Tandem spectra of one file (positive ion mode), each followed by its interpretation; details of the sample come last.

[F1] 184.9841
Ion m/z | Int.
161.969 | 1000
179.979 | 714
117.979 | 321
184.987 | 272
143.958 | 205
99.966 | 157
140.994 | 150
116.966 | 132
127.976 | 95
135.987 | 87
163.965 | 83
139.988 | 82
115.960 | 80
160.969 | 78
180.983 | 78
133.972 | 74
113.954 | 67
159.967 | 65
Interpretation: Likely inorganic or metal-containing ion. Retention 10.0 min.

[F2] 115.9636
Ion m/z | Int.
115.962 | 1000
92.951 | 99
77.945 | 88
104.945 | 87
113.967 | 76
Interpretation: Likely inorganic or metal-containing ion. This scan alone may not settle the call. Retention 10.0 min.

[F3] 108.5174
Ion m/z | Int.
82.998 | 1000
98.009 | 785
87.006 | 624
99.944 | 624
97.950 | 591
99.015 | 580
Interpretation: Likely inorganic or metal-containing ion. This scan alone may not settle the call. Retention 10.0 min.

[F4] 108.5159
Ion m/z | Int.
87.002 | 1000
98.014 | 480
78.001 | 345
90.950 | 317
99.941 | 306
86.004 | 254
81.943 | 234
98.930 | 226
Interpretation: Likely inorganic or metal-containing ion. This scan alone may not settle the call. Retention 10.0 min.

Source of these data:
Species: Homo sapiens
Instrument: maXis
Preparation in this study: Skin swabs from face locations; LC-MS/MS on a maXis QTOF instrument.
Treatment: Colgate facial cleanser
Material: facial skin swab
Time: day 1, 4 hours after first use
Study: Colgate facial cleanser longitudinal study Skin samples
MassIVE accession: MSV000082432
